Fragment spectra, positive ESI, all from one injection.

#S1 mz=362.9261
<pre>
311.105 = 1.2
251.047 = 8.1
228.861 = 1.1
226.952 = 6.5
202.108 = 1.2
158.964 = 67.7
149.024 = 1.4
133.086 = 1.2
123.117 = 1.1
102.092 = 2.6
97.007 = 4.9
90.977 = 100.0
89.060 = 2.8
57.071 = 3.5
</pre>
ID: Reads as salt cluster ion (C5H5O10Na6+). (p = 0.94). Retention 1253 s. Collision energy 27.5.

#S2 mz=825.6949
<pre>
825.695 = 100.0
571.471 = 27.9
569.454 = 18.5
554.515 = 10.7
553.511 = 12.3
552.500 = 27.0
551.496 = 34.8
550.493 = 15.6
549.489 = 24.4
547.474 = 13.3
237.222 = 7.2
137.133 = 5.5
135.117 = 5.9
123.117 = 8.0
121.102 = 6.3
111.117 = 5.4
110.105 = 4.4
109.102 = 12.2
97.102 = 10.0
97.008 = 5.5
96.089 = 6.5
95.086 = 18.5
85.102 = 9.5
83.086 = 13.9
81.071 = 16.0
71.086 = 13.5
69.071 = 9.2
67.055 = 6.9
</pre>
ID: Ion formula C51H94NaO6+; adduct and structure open. Class: Glycerolipids. (p = 0.93) The spectrum may be mixed. Retention 1254 s. Collision energy 27.5.
Peaks:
- 825.695 precursor
- 571.471 C35H64NaO4+
- 569.454 C35H62NaO4+
- 237.222 C16H29O+
- 137.133 C10H17+
- 135.117 C10H15+
- 123.117 C9H15+
- 121.102 C9H13+
- 111.117 C8H15+
- 109.102 C8H13+
- 97.102 C7H13+
- 95.086 C7H11+
- 85.102 C6H13+
- 83.086 C6H11+
- 81.071 C6H9+
- 71.086 C5H11+
- 69.071 C5H9+
- 67.055 C5H7+

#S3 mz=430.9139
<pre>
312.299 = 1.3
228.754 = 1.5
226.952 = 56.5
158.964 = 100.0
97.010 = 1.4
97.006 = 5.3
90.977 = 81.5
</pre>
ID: Reads as salt cluster ion (C6H6O12Na7+). (p = 0.84). Retention 1254 s. Collision energy 27.5.

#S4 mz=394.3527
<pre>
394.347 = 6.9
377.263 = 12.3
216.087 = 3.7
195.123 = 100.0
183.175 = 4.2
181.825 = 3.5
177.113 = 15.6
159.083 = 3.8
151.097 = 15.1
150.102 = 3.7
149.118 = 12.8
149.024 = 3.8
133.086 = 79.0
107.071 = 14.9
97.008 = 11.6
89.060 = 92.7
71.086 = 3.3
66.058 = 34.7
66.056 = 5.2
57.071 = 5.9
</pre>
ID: Ion C21H48NO5+, likely [M+NH4]+ of C21H44O5; structure open. Class: Organooxygen compounds. (p = 0.88). Retention 1255 s. Collision energy 27.5.
Peaks:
- 195.123 C8H19O5+
- 183.175 C12H23O+
- 151.097 C6H15O4+
- 149.118 C7H17O3+
- 107.071 C4H11O3+
- 57.071 C4H9+
Possible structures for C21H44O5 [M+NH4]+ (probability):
- 2-[2-[2-(2-tridecoxyethoxy)ethoxy]ethoxy]ethanol, CCCCCCCCCCCCCOCCOCCOCCOCCO, p=23%
- CCCCCCCCCCCC(C)OCCOCCOCCOCCO (in silico), p=4%
- none of these, p=73%

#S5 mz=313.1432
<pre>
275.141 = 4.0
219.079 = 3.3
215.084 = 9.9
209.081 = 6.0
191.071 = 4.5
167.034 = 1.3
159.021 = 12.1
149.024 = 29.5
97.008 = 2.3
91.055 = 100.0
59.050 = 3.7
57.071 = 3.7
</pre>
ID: Likely Benzyl butyl phthalate, CCCCOC(=O)c1ccccc1C(=O)OCc1ccccc1 or a close isomer (C19H20O4, [M+H]+). (p = 0.83). Retention 1251 s. Collision energy 27.5.
Peaks:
- 209.081 C11H13O4+
- 191.071 C11H11O3+
- 149.024 C8H5O3+
- 91.055 C7H7+
Possible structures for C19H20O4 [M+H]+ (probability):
- Benzyl butyl phthalate, CCCCOC(=O)c1ccccc1C(=O)OCc1ccccc1, p=83%
- none of these, p=17%

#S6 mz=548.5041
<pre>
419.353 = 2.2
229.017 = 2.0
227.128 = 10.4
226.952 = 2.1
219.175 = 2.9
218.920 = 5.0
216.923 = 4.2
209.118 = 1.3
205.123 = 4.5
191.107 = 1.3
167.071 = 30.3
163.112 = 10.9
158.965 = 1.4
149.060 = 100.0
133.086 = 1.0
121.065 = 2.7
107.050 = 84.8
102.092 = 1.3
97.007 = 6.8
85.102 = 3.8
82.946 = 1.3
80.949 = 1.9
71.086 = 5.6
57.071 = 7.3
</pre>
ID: Likely Irganox 1076, CCCCCCCCCCCCCCCCCCOC(=O)CCc1cc(C(C)(C)C)c(O)c(C(C)(C)C)c1 or a close isomer (C35H62O3, [M+NH4]+). (p = 0.83). Retention 1258 s. Collision energy 27.5.
Peaks:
- 205.123 C13H17O2+
- 167.071 C9H11O3+
- 163.112 C11H15O+
- 149.060 C9H9O2+
- 107.050 C7H7O+
- 71.086 C5H11+
- 57.071 C4H9+
Possible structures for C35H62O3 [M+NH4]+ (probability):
- Irganox 1076, CCCCCCCCCCCCCCCCCCOC(=O)CCc1cc(C(C)(C)C)c(O)c(C(C)(C)C)c1, p=83%
- none of these, p=17%

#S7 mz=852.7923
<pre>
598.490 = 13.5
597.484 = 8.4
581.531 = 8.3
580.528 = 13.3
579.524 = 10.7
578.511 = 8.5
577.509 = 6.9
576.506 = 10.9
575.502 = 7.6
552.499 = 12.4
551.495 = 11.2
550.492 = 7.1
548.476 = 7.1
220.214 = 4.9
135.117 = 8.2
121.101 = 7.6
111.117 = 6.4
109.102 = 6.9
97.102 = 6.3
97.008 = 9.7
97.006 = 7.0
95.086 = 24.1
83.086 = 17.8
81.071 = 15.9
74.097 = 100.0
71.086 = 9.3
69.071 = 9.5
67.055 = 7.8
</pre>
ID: Small ions: 135.117 C10H15+, 121.101 C9H13+, 111.117 C8H15+, 109.102 C8H13+, 97.102 C7H13+, 95.086 C7H11+, 83.086 C6H11+, 81.071 C6H9+, 74.097 C4H12N+, 71.086 C5H11+, 69.071 C5H9+, 67.055 C5H7+. Retention 1252 s. Collision energy 27.5.

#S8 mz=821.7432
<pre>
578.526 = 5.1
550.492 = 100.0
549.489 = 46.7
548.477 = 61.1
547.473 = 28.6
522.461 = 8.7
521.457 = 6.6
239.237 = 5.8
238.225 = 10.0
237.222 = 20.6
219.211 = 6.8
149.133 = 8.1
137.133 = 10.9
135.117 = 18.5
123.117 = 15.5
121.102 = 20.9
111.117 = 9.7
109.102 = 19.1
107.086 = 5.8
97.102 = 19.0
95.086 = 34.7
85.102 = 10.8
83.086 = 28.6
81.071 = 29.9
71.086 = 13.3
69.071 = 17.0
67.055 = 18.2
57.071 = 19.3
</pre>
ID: Ion formula C51H98NO6+; adduct and structure open. Class: Glycerolipids. The selected precursor is its M+1 isotope peak. (p = 0.98). Retention 1256 s. Collision energy 27.5.

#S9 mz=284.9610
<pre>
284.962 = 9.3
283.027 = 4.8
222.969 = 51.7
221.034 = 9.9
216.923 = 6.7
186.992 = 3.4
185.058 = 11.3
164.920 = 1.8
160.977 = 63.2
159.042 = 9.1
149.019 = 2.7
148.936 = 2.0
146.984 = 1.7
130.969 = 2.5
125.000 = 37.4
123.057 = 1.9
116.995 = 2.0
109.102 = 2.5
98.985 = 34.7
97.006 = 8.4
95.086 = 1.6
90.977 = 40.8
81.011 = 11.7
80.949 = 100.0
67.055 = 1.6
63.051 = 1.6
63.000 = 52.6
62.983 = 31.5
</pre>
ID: [M+H]+ of C6H12Cl3O4P: Tris(2-chloroethyl) phosphate, O=P(OCCCl)(OCCCl)OCCCl. The spectrum may be mixed. Retention 1252 s. Collision energy 27.5.

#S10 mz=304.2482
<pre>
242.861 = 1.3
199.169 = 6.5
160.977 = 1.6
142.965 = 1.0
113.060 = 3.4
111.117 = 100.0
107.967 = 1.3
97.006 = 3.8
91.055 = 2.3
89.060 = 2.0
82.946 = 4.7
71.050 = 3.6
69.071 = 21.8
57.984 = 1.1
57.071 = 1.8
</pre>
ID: Likely 2,2,4-Trimethyl-1,3-pentadienol diisobutyrate, CC(C)C(=O)OCC(C)(C)C(OC(=O)C(C)C)C(C)C (C16H30O4, [M+NH4]+). Class: Carboxylic acids and derivatives. (p = 0.88). Retention 1257 s. Collision energy 27.5.
Peaks:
- 199.169 C12H23O2+
- 111.117 C8H15+
- 69.071 C5H9+
Possible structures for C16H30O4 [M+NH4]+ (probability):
- 2,2,4-Trimethyl-1,3-pentadienol diisobutyrate, CC(C)C(=O)OCC(C)(C)C(OC(=O)C(C)C)C(C)C, p=88%
- (3-butanoyloxy-2,2,4-trimethylpentyl) butanoate, CCCC(=O)OCC(C)(C)C(OC(=O)CCC)C(C)C, p=4%
- none of these, p=8%

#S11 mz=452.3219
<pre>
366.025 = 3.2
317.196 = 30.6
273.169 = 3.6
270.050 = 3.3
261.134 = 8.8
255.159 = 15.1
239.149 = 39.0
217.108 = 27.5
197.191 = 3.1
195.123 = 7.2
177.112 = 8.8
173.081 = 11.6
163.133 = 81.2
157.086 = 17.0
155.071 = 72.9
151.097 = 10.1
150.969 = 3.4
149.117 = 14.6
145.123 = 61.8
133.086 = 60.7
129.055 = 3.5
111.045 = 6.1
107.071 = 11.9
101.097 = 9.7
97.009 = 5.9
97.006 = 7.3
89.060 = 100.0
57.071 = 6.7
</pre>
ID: Likely Bis[2-(2-butoxyethoxy)ethyl] hexandioate, CCCCOCCOCCOC(=O)CCCCC(=O)OCCOCCOCCCC (C22H42O8, [M+NH4]+). (p = 0.72). Retention 1254 s. Collision energy 27.5.
Peaks:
- 239.149 C10H23O6+
- 217.108 C10H17O5+
- 195.123 C8H19O5+
- 177.112 C8H17O4+
- 173.081 C8H13O4+
- 163.133 C8H19O3+
- 157.086 C8H13O3+
- 155.071 C8H11O3+
- 151.097 C6H15O4+
- 149.117 C7H17O3+
- 145.123 C8H17O2+
- 133.086 C6H13O3+
- 111.045 C6H7O2+
- 107.071 C4H11O3+
- 101.097 C6H13O+
- 89.060 C4H9O2+
- 57.071 C4H9+
Possible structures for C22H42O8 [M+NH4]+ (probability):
- Bis[2-(2-butoxyethoxy)ethyl] hexandioate, CCCCOCCOCCOC(=O)CCCCC(=O)OCCOCCOCCCC, p=72%
- none of these, p=28%

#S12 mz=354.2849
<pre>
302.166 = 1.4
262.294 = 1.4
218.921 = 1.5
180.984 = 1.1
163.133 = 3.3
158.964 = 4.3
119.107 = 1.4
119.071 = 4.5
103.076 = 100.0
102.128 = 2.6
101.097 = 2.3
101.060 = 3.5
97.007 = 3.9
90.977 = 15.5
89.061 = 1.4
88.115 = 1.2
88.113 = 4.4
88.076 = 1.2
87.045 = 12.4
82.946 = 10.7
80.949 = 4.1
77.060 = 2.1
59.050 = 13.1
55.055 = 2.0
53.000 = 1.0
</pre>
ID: Tentatively CCCCOCCOCCOCOCCOCCOCCCC (C17H36O6, [M+NH4]+). (p = 0.61). Retention 1255 s. Collision energy 27.5.
Peaks:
- 119.071 C5H11O3+
- 103.076 C5H11O2+
- 87.045 C4H7O2+
- 59.050 C3H7O+
Possible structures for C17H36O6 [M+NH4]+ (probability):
- CCCCOCCOCCOCOCCOCCOCCCC, p=61%
- none of these, p=39%

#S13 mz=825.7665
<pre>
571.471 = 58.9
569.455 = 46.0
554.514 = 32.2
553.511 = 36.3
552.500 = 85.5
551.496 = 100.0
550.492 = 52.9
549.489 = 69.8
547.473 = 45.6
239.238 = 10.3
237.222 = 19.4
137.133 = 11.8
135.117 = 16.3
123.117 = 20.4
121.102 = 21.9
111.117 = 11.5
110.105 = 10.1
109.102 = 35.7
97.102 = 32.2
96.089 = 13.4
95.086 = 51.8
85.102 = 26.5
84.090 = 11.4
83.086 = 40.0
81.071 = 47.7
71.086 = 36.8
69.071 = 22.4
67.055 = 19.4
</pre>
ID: Small ions: 137.133 C10H17+, 135.117 C10H15+, 123.117 C9H15+, 121.102 C9H13+, 111.117 C8H15+, 109.102 C8H13+, 97.102 C7H13+, 95.086 C7H11+, 85.102 C6H13+, 83.086 C6H11+, 81.071 C6H9+, 71.086 C5H11+, 69.071 C5H9+, 67.055 C5H7+. Retention 1253 s. Collision energy 27.5.

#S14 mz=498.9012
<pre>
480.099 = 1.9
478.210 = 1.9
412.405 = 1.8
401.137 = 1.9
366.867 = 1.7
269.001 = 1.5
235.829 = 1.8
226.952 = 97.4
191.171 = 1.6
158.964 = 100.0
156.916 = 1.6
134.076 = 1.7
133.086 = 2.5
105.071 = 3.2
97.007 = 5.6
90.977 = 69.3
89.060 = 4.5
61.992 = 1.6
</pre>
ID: Reads as salt cluster ion (C7H3O10F6Na6+). (p = 0.96). Retention 1251 s. Collision energy 27.5.

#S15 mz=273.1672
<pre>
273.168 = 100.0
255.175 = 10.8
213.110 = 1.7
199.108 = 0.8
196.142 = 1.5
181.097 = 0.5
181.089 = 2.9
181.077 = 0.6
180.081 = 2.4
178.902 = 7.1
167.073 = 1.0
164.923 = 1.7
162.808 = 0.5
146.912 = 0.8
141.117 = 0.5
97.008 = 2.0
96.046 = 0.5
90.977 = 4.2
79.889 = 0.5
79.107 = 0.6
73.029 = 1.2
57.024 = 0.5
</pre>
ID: Ion formula C12H26NaO5+; adduct and structure open. Another ion of the same compound would help confirm this. Retention 1254 s. Collision energy 27.5.

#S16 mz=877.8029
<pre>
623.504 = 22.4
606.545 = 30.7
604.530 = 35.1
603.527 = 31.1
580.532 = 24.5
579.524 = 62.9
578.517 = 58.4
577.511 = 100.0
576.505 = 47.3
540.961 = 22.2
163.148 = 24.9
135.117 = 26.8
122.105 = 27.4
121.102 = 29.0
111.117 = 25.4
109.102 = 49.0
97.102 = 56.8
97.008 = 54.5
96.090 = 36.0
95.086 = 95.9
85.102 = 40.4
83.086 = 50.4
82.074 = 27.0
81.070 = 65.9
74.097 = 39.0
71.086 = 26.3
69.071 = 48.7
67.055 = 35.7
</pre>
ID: Small ions: 163.148 C12H19+, 135.117 C10H15+, 121.102 C9H13+, 111.117 C8H15+, 109.102 C8H13+, 97.102 C7H13+, 95.086 C7H11+, 85.102 C6H13+, 83.086 C6H11+, 81.070 C6H9+, 74.097 C4H12N+, 71.086 C5H11+, 69.071 C5H9+, 67.055 C5H7+. Retention 1251 s. Collision energy 27.5.

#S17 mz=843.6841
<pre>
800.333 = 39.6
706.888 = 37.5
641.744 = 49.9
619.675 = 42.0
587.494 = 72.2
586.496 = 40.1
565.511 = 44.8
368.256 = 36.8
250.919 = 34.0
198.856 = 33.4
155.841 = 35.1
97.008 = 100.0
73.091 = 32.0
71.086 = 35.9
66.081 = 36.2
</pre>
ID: Ion formula C51H96KO6+; adduct and structure open. Another ion of the same compound would help confirm this. Retention 1259 s. Collision energy 27.5.

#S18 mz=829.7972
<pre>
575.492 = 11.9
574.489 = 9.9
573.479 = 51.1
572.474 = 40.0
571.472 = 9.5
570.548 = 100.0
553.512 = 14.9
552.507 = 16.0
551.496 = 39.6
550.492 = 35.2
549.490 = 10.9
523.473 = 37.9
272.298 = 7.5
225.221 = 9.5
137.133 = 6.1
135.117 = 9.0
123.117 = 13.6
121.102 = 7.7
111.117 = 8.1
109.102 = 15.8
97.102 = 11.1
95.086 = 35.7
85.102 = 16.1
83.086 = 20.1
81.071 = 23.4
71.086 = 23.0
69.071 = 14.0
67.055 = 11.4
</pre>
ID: Small ions: 137.133 C10H17+, 135.117 C10H15+, 123.117 C9H15+, 121.102 C9H13+, 111.117 C8H15+, 109.102 C8H13+, 97.102 C7H13+, 95.086 C7H11+, 85.102 C6H13+, 83.086 C6H11+, 81.071 C6H9+, 71.086 C5H11+, 69.071 C5H9+, 67.055 C5H7+. The spectrum may be mixed. Retention 1252 s. Collision energy 27.5.

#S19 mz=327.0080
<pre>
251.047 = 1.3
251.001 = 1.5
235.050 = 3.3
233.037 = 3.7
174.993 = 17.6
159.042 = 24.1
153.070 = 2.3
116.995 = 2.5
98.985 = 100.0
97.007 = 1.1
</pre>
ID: Tentative composition C9H19Cl3O4P+. Retention 1256 s. Collision energy 27.5.

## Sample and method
Source: Homo sapiens
Mass spectrometer: Thermo Q Exactive Orbitrap
Preparation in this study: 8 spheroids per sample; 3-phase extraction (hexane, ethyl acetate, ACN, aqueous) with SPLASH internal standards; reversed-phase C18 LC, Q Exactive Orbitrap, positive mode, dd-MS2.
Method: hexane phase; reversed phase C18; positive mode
Strain: TERT-hWA
Treatment: adipogenic differentiation cocktail
Time: day 19
Extract: hexane phase
Material: Adipocyte spheroids
Project: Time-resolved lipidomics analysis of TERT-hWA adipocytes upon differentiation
